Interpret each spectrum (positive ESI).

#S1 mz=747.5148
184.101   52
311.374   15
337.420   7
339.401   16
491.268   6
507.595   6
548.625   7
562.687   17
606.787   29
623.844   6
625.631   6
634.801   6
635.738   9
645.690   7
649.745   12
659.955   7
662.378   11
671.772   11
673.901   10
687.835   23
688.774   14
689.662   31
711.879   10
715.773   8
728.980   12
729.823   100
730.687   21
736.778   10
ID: Best ion formula, uncertain: C40H76O10P+. This ion alone may not settle the call. Eluted at 2630 s.

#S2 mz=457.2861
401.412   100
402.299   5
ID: Best ion formula, uncertain: C28H42O3P+. A better scan would help confirm this. Much of the strong signal is not assigned to this ion. Eluted at 2621 s.

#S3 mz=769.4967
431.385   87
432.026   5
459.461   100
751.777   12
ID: Best ion formula, uncertain: C40H75NaO10P+. This ion alone may not settle the call. Eluted at 2619 s.

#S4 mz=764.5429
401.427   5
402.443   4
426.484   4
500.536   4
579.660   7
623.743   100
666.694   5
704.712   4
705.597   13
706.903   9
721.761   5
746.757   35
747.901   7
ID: Best ion formula, uncertain: C40H79NO10P+. Much of the strong signal is not assigned to this ion. Eluted at 2672 s.

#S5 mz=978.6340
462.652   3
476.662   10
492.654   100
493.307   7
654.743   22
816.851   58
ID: Ion formula C50H92NO17+; adduct and structure open. A better scan would help confirm this. Much of the strong signal is not assigned to this ion. Eluted at 2665 s.

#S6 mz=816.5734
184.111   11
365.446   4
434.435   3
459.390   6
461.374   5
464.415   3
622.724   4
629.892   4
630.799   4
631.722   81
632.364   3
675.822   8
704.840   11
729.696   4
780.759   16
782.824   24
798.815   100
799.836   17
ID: Best ion formula, uncertain: C44H83NO10P+. A better scan would help confirm this. Much of the strong signal is not assigned to this ion. Eluted at 2642 s.

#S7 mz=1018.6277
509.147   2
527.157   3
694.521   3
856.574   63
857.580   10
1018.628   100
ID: [M+Na]+ of C50H93NO18; a weak lead is iGb3Cer d18:1/14:0, CCCCCCCCCCCCCC=CC(O)C(COC1OC(CO)C(OC2OC(CO)C(O)C(OC3OC(CO)C(O)C(O)C3O)C2O)C(O)C1O)NC(=O)CCCCCCCCCCCCC or something close to it. Eluted at 2654 s.
Ranked candidates for C50H93NO18 [M+Na]+: CCCCCCCCCCCCCC=CC(O)C(COC1OC(CO)C(OC2OC(CO)C(OC3OC(CO)C(O)C(O)C3O)C(O)C2O)C(O)C1O)NC(=O)CCCCCCCCCCCCC, p=0.25; iGb3Cer d18:1/14:0, CCCCCCCCCCCCCC=CC(O)C(COC1OC(CO)C(OC2OC(CO)C(O)C(OC3OC(CO)C(O)C(O)C3O)C2O)C(O)C1O)NC(=O)CCCCCCCCCCCCC, p=0.09; CCCCCCCCCCCCC=CC(O)C(COC1OC(CO)C(OC2OC(CO)C(OC3OC(CO)C(O)C(O)C3O)C(O)C2O)C(O)C1O)NC(=O)CCCCCCCCCCCCCC, p=0.04; CCCCCCCCCCCC=CC(O)C(COC1OC(CO)C(OC2OC(CO)C(OC3OC(CO)C(O)C(O)C3O)C(O)C2O)C(O)C1O)NC(=O)CCCCCCCCCCCCCCC, p=0.04; CCCCCCCCCCCCCCCC=CC(O)C(COC1OC(CO)C(OC2OC(CO)C(OC3OC(CO)C(O)C(O)C3O)C(O)C2O)C(O)C1O)NC(=O)CCCCCCCCCCC, p=0.03; not listed, p=0.55
Annotated peaks: 1018.628: C50H93NNaO18+ (precursor); 856.574: C44H83NNaO13+; 694.521: C38H73NNaO8+

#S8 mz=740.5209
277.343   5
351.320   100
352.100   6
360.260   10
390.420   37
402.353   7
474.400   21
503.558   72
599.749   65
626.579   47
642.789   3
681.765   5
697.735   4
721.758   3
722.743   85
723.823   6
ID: A weak lead: PA 38:5, C41H71O8P, [M+NH4]+. Eluted at 2645 s.
Annotated peaks: 503.558: C36H71+

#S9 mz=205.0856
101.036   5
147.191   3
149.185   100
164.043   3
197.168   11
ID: Best ion formula, uncertain: C12H13O3+. Much of the strong signal is not assigned to this ion. Eluted at 2622 s.

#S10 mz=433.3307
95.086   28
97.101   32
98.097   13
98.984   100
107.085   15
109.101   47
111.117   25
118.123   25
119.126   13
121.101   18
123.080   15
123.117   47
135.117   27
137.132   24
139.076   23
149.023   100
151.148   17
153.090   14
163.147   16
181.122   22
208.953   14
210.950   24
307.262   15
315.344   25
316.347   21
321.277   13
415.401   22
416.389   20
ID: Best ion formula, uncertain: C27H45O4+. Eluted at 2636 s.
Annotated peaks: 321.277: C21H37O2+; 307.262: C20H35O2+; 181.122: C11H17O2+; 163.147: C12H19+; 153.090: C9H13O2+; 151.148: C11H19+; 149.023: C8H5O3+; 139.076: C8H11O2+; 137.132: C10H17+; 135.117: C10H15+; 123.117: C9H15+; 123.080: C8H11O+; 121.101: C9H13+; 111.117: C8H15+; 109.101: C8H13+; 107.085: C8H11+; 97.101: C7H13+; 95.086: C7H11+

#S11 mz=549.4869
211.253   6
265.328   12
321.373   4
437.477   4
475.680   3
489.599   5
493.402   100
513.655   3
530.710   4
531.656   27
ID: Best ion formula, uncertain: C35H65O4+. A better scan would help confirm this. Much of the strong signal is not assigned to this ion. Eluted at 2653 s.

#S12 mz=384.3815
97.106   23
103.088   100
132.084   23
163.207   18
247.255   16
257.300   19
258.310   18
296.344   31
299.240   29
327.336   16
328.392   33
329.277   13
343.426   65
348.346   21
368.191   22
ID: Best ion formula, uncertain: C24H50NO2+. A better scan would help confirm this. Much of the strong signal is not assigned to this ion. Eluted at 2634 s.

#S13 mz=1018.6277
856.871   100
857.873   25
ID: Best ion formula, uncertain: C50H93NNaO18+. A better scan would help confirm this. Eluted at 2655 s.

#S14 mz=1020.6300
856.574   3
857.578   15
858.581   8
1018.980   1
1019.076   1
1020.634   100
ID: Best ion formula, uncertain: C50H93NNaO18+. What was isolated is the M+2 isotope of that ion. Eluted at 2665 s.

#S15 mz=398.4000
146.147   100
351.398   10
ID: Best ion formula, uncertain: C25H52NO2+. A better scan would help confirm this. Much of the strong signal is not assigned to this ion. Eluted at 2644 s.

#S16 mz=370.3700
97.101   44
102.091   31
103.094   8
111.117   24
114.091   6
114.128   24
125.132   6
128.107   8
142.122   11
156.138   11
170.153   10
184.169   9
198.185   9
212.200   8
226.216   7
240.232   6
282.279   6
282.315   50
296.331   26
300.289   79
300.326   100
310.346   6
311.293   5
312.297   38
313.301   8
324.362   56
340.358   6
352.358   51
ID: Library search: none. Tentative formulas, best first: C23H48NO2+ 0.69. If right, neutral C23H47NO2, [M+H]+. Under C23H48NO2+: peaks explained: 352.358 C23H46NO+, 340.358 C22H46NO+, 324.362 C22H46N+, 311.293 C20H39O2+, 310.346 C21H44N+, 300.326 C19H42NO+, 300.289 C18H38NO2+, 296.331 C20H42N+, 282.315 C19H40N+, 282.279 C18H36NO+, 240.232 C15H30NO+, 226.216 C14H28NO+, 212.200 C13H26NO+, 198.185 C12H24NO+, 184.169 C11H22NO+, 170.153 C10H20NO+, 156.138 C9H18NO+, 142.122 C8H16NO+, 128.107 C7H14NO+, 125.132 C9H17+, 114.128 C7H16N+, 114.091 C6H12NO+, 111.117 C8H15+, 102.091 C5H12NO+, 97.101 C7H13+. Neutral losses: H2O to 352.358. Eluted at 2667 s.

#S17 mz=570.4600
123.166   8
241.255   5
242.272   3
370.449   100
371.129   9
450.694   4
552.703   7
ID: Best ion formula, uncertain: C33H62NO6+. What was isolated is the M+2 isotope of that ion. Eluted at 2662 s.

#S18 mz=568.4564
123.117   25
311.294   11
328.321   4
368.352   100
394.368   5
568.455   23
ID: Likely formula C33H61NO6 ([M+H]+, ion C33H62NO6+). Eluted at 2647 s.
Ranked candidates for C33H61NO6 [M+H]+: CCCCCCCCCCCCCCCCCC(=O)OCCN1C(C)(C)CC(OC(=O)CCC(=O)O)CC1(C)C (in silico), p=0.21; not listed, p=0.79
Annotated peaks: 568.455: C33H62NO6+ (precursor); 394.368: C25H48NO2+; 368.352: C23H46NO2+; 311.294: C20H39O2+; 123.117: C9H15+

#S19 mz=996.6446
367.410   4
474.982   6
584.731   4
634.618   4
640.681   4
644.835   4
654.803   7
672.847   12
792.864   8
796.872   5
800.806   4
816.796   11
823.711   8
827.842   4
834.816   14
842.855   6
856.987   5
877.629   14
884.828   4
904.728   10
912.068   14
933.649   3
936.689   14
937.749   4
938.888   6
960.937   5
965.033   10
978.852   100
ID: Best ion formula, uncertain: C50H94NO18+. This ion alone may not settle the call. Much of the strong signal is not assigned to this ion. Eluted at 2652 s.

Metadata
Organism or sample type: Homo sapiens
Instrument: LTQ Orbitrap Velos
Treatment: mock infection
Material: primary human airway epithelial cells
Time: 36 h
Method: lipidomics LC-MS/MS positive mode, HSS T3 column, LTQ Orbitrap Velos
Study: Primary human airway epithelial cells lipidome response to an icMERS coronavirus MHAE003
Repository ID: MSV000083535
